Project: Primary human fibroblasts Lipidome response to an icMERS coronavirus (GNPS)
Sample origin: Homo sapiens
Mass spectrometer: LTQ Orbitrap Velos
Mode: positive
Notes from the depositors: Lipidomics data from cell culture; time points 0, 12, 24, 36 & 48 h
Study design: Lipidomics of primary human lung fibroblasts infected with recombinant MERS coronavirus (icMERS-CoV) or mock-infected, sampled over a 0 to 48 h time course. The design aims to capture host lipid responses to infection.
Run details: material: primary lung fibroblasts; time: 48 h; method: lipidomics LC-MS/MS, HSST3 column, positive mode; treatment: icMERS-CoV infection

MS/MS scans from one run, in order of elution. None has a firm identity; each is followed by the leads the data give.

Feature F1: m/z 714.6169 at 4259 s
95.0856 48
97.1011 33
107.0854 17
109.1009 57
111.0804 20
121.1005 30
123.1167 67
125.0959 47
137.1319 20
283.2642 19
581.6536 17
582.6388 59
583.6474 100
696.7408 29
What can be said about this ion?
Tentative composition C49H80NO2+.
Annotated peaks: 283.2642: C18H35O2+ | 137.1319: C10H17+ | 125.0959: C8H13O+ | 123.1167: C9H15+ | 121.1005: C9H13+ | 111.0804: C7H11O+ | 109.1009: C8H13+ | 107.0854: C8H11+ | 97.1011: C7H13+ | 95.0856: C7H11+

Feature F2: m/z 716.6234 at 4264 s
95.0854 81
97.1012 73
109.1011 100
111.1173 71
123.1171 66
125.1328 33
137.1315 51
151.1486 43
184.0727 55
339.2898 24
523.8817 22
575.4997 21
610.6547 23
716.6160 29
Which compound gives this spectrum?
Low-mass fragments fit 151.1486 C11H19+, 125.1328 C9H17+, 123.1171 C9H15+, 111.1173 C8H15+, 109.1011 C8H13+, 97.1012 C7H13+, 95.0854 C7H11+. Formula: undetermined. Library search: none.

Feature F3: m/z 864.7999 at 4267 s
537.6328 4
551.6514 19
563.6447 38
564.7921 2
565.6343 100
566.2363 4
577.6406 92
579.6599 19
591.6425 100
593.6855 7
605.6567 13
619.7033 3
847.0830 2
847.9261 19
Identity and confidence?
Ion formula C54H106NO6+; adduct and structure open. This scan alone may not settle the call.

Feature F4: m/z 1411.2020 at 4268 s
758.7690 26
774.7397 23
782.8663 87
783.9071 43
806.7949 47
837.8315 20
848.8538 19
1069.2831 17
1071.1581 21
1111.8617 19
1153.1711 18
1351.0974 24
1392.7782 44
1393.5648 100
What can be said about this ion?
Tentative composition C98H156NO4+. This ion alone may not settle the call. Much of the strong signal is not assigned to this ion.

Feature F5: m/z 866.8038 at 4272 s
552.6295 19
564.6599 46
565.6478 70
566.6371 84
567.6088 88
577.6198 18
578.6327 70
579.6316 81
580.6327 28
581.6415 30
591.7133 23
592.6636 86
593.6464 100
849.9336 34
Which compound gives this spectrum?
Tentative composition C54H106NO6+. The selected precursor is its M+2 isotope peak.

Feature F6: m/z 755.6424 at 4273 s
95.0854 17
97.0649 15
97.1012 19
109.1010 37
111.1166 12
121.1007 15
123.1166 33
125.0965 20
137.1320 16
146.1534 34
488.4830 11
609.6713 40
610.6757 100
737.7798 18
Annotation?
Low-mass fragments fit 146.1534 C8H20NO+, 137.1320 C10H17+, 125.0965 C8H13O+, 123.1166 C9H15+, 121.1007 C9H13+, 111.1166 C8H15+, 109.1010 C8H13+, 97.1012 C7H13+, 95.0854 C7H11+. Formula: undetermined. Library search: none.

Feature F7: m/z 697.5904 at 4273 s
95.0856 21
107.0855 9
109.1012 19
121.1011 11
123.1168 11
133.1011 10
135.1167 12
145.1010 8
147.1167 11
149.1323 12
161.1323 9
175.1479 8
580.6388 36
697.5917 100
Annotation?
Low-mass fragments fit 161.1323 C12H17+, 149.1323 C11H17+, 147.1167 C11H15+, 145.1010 C11H13+, 135.1167 C10H15+, 133.1011 C10H13+, 123.1168 C9H15+, 121.1011 C9H13+, 109.1012 C8H13+, 107.0855 C8H11+, 95.0856 C7H11+. Formula: undetermined. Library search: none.

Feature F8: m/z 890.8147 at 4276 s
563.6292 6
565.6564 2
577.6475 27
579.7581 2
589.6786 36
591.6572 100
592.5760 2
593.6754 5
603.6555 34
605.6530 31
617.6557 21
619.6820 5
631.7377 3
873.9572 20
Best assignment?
Tentative composition C56H108NO6+. This scan alone may not settle the call.

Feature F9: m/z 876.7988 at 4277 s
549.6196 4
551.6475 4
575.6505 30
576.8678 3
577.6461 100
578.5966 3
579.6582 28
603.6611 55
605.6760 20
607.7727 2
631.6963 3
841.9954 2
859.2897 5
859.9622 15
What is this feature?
Ion formula C55H106NO6+; adduct and structure open. This scan alone may not settle the call.

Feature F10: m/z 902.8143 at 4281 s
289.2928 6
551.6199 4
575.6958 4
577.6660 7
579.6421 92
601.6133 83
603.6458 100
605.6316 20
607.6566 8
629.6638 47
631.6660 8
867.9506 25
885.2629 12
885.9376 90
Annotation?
Tentative composition C57H108NO6+.
Annotated peaks: 603.6458: C42H83O+ | 579.6421: C40H83O+ | 577.6660: C41H85+

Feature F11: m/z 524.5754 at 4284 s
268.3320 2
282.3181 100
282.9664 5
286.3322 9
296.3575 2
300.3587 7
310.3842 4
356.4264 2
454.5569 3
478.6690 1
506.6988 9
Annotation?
Tentative composition C35H74NO+.

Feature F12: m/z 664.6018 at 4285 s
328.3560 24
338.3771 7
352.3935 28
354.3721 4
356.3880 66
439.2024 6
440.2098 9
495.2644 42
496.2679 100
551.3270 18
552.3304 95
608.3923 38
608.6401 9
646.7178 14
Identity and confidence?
Tentative composition C45H78NO2+. This scan alone may not settle the call.

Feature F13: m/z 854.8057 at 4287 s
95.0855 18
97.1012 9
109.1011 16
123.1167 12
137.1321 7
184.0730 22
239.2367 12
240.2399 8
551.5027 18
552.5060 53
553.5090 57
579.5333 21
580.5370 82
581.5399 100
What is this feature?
Low-mass fragments fit 137.1321 C10H17+, 123.1167 C9H15+, 109.1011 C8H13+, 97.1012 C7H13+, 95.0855 C7H11+. Formula: undetermined. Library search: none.

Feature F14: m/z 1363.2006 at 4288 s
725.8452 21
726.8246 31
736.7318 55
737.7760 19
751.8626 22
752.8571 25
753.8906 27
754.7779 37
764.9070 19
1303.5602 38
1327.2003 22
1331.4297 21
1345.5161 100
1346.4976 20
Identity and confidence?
Tentative composition C94H156NO4+. This ion alone may not settle the call. Much of the strong signal is not assigned to this ion.

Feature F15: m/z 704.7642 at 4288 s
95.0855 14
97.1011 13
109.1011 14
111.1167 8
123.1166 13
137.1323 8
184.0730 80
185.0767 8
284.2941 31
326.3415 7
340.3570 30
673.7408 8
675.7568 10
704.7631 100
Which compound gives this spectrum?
Low-mass fragments fit 137.1323 C10H17+, 123.1166 C9H15+, 111.1167 C8H15+, 109.1011 C8H13+, 97.1011 C7H13+, 95.0855 C7H11+. Formula: undetermined. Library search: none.

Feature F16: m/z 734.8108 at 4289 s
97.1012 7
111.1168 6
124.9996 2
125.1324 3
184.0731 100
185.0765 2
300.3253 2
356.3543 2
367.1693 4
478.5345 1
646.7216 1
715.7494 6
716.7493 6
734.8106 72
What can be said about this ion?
Low-mass fragments fit 111.1168 C8H15+, 97.1012 C7H13+. Formula: undetermined. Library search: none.

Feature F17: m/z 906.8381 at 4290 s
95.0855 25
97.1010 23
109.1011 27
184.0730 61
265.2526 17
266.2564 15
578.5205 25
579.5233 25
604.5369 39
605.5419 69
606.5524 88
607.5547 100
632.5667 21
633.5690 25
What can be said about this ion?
Low-mass fragments fit 109.1011 C8H13+, 97.1010 C7H13+, 95.0855 C7H11+. Formula: undetermined. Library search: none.

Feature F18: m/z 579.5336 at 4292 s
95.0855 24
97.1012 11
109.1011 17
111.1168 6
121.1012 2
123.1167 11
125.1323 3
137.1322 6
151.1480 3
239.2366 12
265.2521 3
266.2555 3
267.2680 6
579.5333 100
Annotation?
Tentative composition C37H71O4+.
Annotated peaks: 579.5333: precursor | 267.2680: C18H35O+ | 265.2521: C18H33O+ | 239.2366: C16H31O+ | 151.1480: C11H19+ | 137.1322: C10H17+ | 125.1323: C9H17+ | 123.1167: C9H15+ | 121.1012: C9H13+ | 111.1168: C8H15+ | 109.1011: C8H13+ | 97.1012: C7H13+ | 95.0855: C7H11+

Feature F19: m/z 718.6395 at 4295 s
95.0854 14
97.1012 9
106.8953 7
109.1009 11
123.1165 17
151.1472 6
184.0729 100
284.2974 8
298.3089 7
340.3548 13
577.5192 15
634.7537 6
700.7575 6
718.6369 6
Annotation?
Low-mass fragments fit 123.1165 C9H15+, 109.1009 C8H13+, 97.1012 C7H13+, 95.0854 C7H11+. Formula: undetermined. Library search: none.

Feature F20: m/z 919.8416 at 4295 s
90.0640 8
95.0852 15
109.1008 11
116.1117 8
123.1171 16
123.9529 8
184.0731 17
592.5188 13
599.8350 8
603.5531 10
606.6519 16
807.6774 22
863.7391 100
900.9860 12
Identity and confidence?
Tentative composition C57H111N2O6+. This ion alone may not settle the call.

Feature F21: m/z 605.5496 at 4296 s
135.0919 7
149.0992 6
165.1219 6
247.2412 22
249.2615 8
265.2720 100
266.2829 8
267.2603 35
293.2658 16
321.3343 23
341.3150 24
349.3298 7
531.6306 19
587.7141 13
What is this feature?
Tentative composition C39H73O4+.

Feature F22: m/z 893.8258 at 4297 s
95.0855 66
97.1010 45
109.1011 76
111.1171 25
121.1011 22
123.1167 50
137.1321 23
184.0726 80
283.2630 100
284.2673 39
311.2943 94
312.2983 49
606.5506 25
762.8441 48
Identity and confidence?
Low-mass fragments fit 137.1321 C10H17+, 123.1167 C9H15+, 121.1011 C9H13+, 111.1171 C8H15+, 109.1011 C8H13+, 97.1010 C7H13+, 95.0855 C7H11+. Formula: undetermined. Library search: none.

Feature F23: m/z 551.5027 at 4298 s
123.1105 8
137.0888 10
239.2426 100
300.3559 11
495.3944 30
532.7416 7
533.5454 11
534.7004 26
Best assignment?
Tentative composition C35H67O4+.

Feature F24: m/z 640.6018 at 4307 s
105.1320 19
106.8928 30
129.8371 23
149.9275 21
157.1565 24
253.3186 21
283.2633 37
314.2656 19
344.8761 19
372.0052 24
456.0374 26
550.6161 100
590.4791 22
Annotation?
Tentative composition C43H78NO2+. This scan alone may not settle the call.

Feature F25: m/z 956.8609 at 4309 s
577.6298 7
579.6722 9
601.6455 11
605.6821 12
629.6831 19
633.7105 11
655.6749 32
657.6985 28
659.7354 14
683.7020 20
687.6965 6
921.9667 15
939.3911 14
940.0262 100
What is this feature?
Tentative composition C61H114NO6+.

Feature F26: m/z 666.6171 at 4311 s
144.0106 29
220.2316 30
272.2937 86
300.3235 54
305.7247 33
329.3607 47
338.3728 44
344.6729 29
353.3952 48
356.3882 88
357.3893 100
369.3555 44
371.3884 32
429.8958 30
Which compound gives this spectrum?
Tentative composition C45H80NO2+.

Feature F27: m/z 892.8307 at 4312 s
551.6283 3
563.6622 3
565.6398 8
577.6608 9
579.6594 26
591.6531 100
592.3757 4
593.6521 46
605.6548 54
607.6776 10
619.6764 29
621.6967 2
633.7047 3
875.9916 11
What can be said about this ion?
Ion formula C56H110NO6+; adduct and structure open. This scan alone may not settle the call.

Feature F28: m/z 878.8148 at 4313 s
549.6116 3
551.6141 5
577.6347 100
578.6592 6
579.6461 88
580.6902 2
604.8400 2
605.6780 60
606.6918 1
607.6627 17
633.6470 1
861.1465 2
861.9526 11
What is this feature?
Tentative composition C55H108NO6+. This scan alone may not settle the call.

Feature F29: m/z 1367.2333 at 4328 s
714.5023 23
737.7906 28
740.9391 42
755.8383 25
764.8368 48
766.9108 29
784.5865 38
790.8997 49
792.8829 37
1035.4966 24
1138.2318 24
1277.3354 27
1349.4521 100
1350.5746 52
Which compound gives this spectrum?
Tentative composition C94H160NO4+. This ion alone may not settle the call. Much of the strong signal is not assigned to this ion.
